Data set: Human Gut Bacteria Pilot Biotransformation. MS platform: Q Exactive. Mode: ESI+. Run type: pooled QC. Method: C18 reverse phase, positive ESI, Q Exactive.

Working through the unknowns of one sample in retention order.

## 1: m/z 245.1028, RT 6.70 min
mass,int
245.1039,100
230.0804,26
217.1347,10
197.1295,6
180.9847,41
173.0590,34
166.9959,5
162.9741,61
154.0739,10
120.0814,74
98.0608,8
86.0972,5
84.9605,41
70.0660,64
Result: Small ions: 120.0814 C8H10N+, 98.0608 C5H8NO+, 86.0972 C5H12N+. No confident formula. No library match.

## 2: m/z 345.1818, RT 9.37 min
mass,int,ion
300.1234,14,
286.1076,21,
268.0976,100,C16H14NO3+ (C3H11NO lost)
Result: Best ion formula, uncertain: C19H25N2O4+.
Structure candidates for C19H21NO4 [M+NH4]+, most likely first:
CCCOC(=O)c1cccc(N2C(=O)C3C4CCC(C4)C3C2=O)c1, p=0.12
CC(C)OC(=O)c1cccc(N2C(=O)C3C4CCC(C4)C3C2=O)c1, p=0.08
CC(C)OC(=O)c1cc2cc3c4c(c2oc1=O)CCCN4CCC3, p=0.04
something else, p=0.76

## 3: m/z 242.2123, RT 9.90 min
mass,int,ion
242.2124,100,C14H28NO2+ precursor
210.1863,29,C13H24NO+ (CH4O lost)
175.1487,13,C13H19+ (CH9NO2 lost)
133.1022,9,C10H13+
119.0860,7,C9H11+
109.1020,16,C8H13+
95.0863,21,C7H11+
93.0707,12,C7H9+
84.9606,10,
83.0865,10,C6H11+
81.0708,21,C6H9+
71.0501,21,C4H7O+
69.0707,9,C5H9+
67.0551,11,C5H7+
Result: Ion C14H28NO2+, likely [M+H]+ of C14H27NO2; structure open.
Structure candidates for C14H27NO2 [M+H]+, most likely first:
methyl (Z)-13-aminotridec-8-enoate, COC(=O)CCCCCCC=CCCCCN, p=0.54
something else, p=0.46

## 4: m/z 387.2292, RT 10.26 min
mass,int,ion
314.1396,8,C18H20NO4+ (C4H11N lost)
286.1083,16,C16H16NO4+
268.0977,100,
74.0974,90,C4H12N+
Result: Ion C22H31N2O4+, likely [M+H]+ of C22H30N2O4; structure open.

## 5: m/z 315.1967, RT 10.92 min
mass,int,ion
315.1966,52,C20H27O3+ precursor
287.1115,19,
269.1924,8,
269.1013,80,
268.0971,8,
227.1450,5,C16H19O+ (C4H8O2 lost)
213.1287,6,C15H17O+
209.1333,5,C16H17+
199.1122,4,C14H15O+
187.1124,100,C13H15O+
Result: Tentatively CC(C)c1ccc2c(c1)C(=O)CC1C(C)(C(=O)O)CCCC21C or a related isomer (C20H26O3, [M+H]+). Class: Prenol lipids.
Structure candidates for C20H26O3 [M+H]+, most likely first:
CC(C)c1ccc2c(c1)C(=O)CC1C(C)(C(=O)O)CCCC21C, p=0.30
CC(C)c1ccc2c(c1)C(=O)CC1C(C)(OC=O)CCCC21C, p=0.11
C=CCOc1ccc2c(c1)C1(C)CCCC(C)(C(=O)O)C1CC2, p=0.07
CC(C)c1ccc2c(c1)C(=O)CC1(C)C(C(=O)O)CCCC21C, p=0.06
CC(C)c1ccc2c(c1)C(=O)CC1C(C)(C)CCCC21C(=O)O, p=0.05
something else, p=0.41

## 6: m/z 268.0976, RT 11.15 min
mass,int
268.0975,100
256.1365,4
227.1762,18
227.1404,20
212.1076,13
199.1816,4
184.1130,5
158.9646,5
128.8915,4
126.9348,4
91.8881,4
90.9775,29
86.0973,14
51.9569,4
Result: Best ion formula, uncertain: C16H14NO3+.
